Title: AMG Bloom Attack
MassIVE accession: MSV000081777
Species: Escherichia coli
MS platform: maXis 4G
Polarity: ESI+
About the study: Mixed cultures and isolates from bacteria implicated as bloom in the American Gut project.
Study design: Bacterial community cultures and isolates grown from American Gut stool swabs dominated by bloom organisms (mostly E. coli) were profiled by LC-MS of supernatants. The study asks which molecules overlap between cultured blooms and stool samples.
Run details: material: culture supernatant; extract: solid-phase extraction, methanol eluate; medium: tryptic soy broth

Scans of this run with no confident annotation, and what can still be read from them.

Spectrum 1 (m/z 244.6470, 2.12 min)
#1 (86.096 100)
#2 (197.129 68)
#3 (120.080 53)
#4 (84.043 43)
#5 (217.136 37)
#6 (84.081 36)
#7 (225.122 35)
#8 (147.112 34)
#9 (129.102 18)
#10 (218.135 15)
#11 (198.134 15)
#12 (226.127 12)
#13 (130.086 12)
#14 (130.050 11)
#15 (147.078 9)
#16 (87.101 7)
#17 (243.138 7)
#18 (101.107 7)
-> Unassigned.

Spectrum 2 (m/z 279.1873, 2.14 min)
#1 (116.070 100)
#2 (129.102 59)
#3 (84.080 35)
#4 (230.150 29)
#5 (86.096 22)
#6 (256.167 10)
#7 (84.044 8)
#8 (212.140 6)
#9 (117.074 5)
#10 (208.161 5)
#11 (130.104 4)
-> By mass alone: 86.096 C5H12N+, 84.080 C5H10N+. Commonly read as 86.096 (leucine or isoleucine immonium), 84.080 (lysine or pipecolate immonium), though other structures fit.

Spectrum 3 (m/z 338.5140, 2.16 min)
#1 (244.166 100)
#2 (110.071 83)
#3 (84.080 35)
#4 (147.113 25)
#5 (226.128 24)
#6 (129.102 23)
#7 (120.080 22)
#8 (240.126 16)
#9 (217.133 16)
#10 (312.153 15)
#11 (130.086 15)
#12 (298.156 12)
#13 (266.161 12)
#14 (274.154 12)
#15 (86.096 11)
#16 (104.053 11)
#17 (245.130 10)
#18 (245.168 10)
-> By mass alone: 86.096 C5H12N+, 84.080 C5H10N+. Commonly read as 84.080 (lysine or pipecolate immonium), though other structures fit.

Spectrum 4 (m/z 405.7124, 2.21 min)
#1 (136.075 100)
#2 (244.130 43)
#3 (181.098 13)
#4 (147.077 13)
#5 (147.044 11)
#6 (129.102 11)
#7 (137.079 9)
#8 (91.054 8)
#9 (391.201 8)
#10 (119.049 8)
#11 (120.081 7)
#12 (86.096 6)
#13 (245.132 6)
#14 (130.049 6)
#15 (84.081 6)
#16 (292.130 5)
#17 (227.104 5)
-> By mass alone: 86.096 C5H12N+, 84.081 C5H10N+.

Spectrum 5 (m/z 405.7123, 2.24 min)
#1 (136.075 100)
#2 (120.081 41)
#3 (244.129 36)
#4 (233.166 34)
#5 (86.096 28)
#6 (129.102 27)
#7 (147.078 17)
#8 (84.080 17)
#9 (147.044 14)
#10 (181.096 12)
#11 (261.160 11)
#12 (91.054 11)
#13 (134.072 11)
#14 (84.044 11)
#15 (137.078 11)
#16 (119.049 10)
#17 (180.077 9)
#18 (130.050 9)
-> By mass alone: 86.096 C5H12N+, 84.080 C5H10N+. Commonly read as 86.096 (leucine or isoleucine immonium), 84.080 (lysine or pipecolate immonium), though other structures fit.

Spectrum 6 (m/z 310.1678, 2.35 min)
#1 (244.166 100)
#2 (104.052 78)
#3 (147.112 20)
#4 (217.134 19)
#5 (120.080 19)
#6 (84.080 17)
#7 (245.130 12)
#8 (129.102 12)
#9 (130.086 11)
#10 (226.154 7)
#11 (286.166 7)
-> Best ion formula, uncertain: C16H24NO5+. May be an in-source fragment.

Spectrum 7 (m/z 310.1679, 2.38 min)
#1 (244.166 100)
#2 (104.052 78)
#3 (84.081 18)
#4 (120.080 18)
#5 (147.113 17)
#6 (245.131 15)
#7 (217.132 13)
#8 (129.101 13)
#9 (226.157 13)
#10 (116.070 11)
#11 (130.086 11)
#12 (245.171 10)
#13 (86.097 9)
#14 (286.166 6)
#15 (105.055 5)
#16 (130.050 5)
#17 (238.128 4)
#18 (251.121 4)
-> Best ion formula, uncertain: C16H24NO5+. May be an in-source fragment.

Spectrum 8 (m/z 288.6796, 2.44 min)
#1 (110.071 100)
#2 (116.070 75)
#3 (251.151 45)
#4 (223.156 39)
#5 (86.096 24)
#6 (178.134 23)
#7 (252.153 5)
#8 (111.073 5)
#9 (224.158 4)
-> By mass alone: 86.096 C5H12N+. Commonly read as 86.096 (leucine or isoleucine immonium), though other structures fit.

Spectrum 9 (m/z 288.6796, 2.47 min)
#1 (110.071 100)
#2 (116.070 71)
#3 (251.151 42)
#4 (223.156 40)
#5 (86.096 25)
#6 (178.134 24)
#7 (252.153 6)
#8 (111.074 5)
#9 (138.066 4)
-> By mass alone: 86.096 C5H12N+. Commonly read as 86.096 (leucine or isoleucine immonium), though other structures fit.

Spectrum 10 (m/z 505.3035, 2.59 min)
#1 (229.155 100) C11H21N2O3+
#2 (136.075 21) C8H10NO+
#3 (230.158 12)
#4 (249.160 11) C14H21N2O2+
#5 (86.096 6) C5H12N+
-> Tentatively CCC(C)C(NC(=O)C1CCCN1C(=O)C(NC(=O)C(N)Cc1ccc(O)cc1)C(C)CC)C(=O)O or a related isomer (C26H40N4O6, [M+H]+). Class: Polypeptides. (p = 0.53).
Structure candidates for C26H40N4O6 [M+H]+, most likely first: CCC(C)C(NC(=O)C1CCCN1C(=O)C(NC(=O)C(N)Cc1ccc(O)cc1)C(C)CC)C(=O)O 38%; CCC(C)C(NC(=O)C1CCCN1C(=O)C(CC(C)C)NC(=O)C(N)Cc1ccc(O)cc1)C(=O)O (in silico) 3%; CCC(C)C(NC(=O)C(N)Cc1ccc(O)cc1)C(=O)N1CCCC1C(=O)NC(CC(C)C)C(=O)O (in silico) 3%; something else 56%

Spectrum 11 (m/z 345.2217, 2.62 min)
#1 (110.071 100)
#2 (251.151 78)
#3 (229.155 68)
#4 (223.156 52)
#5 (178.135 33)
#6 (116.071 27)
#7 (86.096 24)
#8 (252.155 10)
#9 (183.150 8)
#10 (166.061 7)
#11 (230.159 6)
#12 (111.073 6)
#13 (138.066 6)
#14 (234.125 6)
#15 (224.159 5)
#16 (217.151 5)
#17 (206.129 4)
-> Likely magnesium adduct ion: MgC13H34N2O5Na+. (p = 0.51)

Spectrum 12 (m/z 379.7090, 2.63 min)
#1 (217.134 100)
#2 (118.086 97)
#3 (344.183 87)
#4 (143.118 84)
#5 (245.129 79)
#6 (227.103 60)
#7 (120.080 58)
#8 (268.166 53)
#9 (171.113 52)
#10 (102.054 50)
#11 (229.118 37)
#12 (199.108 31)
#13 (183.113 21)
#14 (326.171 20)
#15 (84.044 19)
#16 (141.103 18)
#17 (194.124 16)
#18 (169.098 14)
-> By mass alone: 118.086 C5H12NO2+, 102.054 C4H8NO2+.

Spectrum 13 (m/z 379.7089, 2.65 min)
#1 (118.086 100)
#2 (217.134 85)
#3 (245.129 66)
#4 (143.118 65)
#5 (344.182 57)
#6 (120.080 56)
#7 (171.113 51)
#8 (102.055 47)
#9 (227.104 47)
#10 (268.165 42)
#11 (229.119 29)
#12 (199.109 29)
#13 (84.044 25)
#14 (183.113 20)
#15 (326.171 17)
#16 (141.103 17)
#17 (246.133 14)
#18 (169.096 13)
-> By mass alone: 118.086 C5H12NO2+, 102.055 C4H8NO2+.

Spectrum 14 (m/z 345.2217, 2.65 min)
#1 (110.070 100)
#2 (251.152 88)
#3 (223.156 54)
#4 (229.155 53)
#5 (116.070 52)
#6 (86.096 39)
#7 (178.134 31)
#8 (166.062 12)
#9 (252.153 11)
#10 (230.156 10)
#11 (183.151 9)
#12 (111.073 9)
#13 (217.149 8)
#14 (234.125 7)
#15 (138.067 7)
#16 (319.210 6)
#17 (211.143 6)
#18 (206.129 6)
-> Likely magnesium adduct ion: MgC13H34N2O5Na+. (p = 0.51)

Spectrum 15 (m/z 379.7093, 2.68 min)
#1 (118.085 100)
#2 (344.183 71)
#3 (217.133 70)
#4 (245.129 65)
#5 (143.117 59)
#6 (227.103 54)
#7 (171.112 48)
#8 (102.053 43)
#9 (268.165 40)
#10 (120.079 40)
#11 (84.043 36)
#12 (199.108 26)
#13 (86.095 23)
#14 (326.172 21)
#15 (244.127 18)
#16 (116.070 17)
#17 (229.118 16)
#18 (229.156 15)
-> By mass alone: 118.085 C5H12NO2+, 116.070 C5H10NO2+, 102.053 C4H8NO2+, 86.095 C5H12N+. Commonly read as 86.095 (leucine or isoleucine immonium), though other structures fit.

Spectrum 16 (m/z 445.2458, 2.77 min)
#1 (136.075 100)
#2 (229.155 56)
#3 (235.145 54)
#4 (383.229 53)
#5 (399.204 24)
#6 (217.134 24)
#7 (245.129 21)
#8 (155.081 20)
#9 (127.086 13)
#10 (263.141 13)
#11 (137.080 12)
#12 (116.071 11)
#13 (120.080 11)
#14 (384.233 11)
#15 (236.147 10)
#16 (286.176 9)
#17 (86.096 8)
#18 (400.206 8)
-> Neutral losses: C2H6O to 399.204. By mass alone: 116.071 C5H10NO2+, 86.096 C5H12N+.

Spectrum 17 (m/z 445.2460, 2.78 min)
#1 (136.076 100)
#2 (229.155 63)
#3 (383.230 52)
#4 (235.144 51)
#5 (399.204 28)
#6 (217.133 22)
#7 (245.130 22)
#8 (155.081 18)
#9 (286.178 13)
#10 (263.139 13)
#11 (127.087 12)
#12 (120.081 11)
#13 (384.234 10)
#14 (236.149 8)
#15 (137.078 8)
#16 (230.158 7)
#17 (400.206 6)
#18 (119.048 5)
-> Neutral losses: C2H6O to 399.204. By mass alone: 120.081 C8H10N+.

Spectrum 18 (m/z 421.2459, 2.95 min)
#1 (207.113 100) C11H15N2O2+
#2 (215.140 73) C10H19N2O3+
#3 (151.123 38) C9H15N2+
#4 (208.117 13)
#5 (179.119 9) C10H15N2O+
#6 (216.141 8)
-> C21H33N4O5+; most likely C21H32N4O5 as [M+H]+. No structure assigned. Class: Carboxylic acids and derivatives. (p = 0.84)

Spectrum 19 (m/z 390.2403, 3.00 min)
#1 (277.156 100)
#2 (188.144 100) C13H18N+
#3 (390.239 78) C21H32N3O4+ precursor
#4 (132.081 60) C9H10N+
#5 (273.160 50) C16H21N2O2+
#6 (245.164 29) C15H21N2O+
#7 (120.080 28) C8H10N+
#8 (278.158 17)
#9 (130.064 11) C9H8N+
#10 (189.146 10)
#11 (86.096 10) C5H12N+
#12 (231.150 7) C14H19N2O+
#13 (217.171 7) C14H21N2+
#14 (274.161 7)
#15 (159.104 6)
#16 (129.069 6) C10H9+
#17 (131.073 5)
#18 (119.070 4) C5H11O3+
-> Best ion formula, uncertain: C21H32N3O4+. (p = 0.78)

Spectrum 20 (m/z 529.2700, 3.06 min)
#1 (255.114 100)
#2 (227.118 92) C14H15N2O+
#3 (229.156 60)
#4 (283.108 57) C16H15N2O3+
#5 (130.064 48) C9H8N+
#6 (256.116 24)
#7 (380.162 14)
#8 (228.123 11)
#9 (127.086 11) C6H11N2O+
#10 (284.112 10)
#11 (230.157 8)
#12 (86.096 8) C5H12N+
#13 (116.069 6) C5H10NO2+
#14 (381.167 6)
#15 (131.070 5)
#16 (245.112 5) C10H17N2O5+
#17 (155.079 4)
-> Best ion formula, uncertain: C27H37N4O7+. Another ion of the same compound would help confirm this. (p = 0.64)

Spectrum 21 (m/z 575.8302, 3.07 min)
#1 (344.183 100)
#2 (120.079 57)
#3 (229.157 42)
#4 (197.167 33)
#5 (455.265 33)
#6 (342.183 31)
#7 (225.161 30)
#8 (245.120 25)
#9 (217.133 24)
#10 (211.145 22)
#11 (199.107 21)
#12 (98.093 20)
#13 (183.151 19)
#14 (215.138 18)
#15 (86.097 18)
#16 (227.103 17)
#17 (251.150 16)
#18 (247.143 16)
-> By mass alone: 86.097 C5H12N+. Commonly read as 86.097 (leucine or isoleucine immonium), though other structures fit.

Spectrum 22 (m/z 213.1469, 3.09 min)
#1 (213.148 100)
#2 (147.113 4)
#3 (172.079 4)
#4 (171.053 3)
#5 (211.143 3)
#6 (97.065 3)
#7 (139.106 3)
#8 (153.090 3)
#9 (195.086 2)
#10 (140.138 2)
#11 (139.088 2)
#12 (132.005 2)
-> Best ion formula, uncertain: C10H22NaO3+. Another ion of the same compound would help confirm this.

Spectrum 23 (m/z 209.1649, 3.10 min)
#1 (209.165 100) C12H21N2O+ precursor
#2 (153.103 90) C8H13N2O+ loss of C4H8
#3 (135.090 16) C8H11N2+ loss of C4H10O
#4 (191.161 16)
#5 (134.082 12)
#6 (122.082 11)
#7 (98.057 8)
#8 (154.106 7)
#9 (114.094 7)
#10 (102.100 6)
#11 (124.088 5)
#12 (177.138 5) C11H17N2+ loss of CH4O
#13 (194.179 5)
#14 (154.071 5)
#15 (115.112 5) C7H15O+ loss of C5H6N2
#16 (164.114 5)
#17 (184.076 5)
#18 (138.132 5)
-> Best ion formula, uncertain: C12H21N2O+. (p = 0.60)

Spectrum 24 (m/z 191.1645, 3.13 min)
#1 (115.112 100) C7H15O+ loss of C3H8O2
#2 (116.115 36)
#3 (117.090 17) C6H13O2+ loss of C4H10O
#4 (144.049 12)
#5 (77.058 10) C3H9O2+
#6 (173.134 8)
#7 (98.061 7)
#8 (116.098 7)
#9 (122.092 6)
#10 (174.096 6)
#11 (150.084 5)
#12 (165.102 5)
#13 (174.006 5)
#14 (100.077 5)
#15 (130.058 5)
#16 (148.076 5)
#17 (101.078 4)
-> C10H23O3+; most likely C10H22O3 as [M+H]+. No structure assigned. Class: Organooxygen compounds. A better scan would help confirm this. (p = 0.80)

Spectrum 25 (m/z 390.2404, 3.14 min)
#1 (277.156 100)
#2 (188.143 84) C13H18N+
#3 (390.239 54) C21H32N3O4+ precursor
#4 (132.082 37) C9H10N+
#5 (245.166 22) C15H21N2O+
#6 (273.164 21)
#7 (120.081 19) C8H10N+
#8 (189.147 13)
#9 (130.065 11) C9H8N+
#10 (278.160 7)
#11 (274.165 5)
#12 (116.072 5)
#13 (117.059 5)
#14 (246.169 4)
#15 (133.082 4)
#16 (232.151 4)
-> Best ion formula, uncertain: C21H32N3O4+. (p = 0.78)
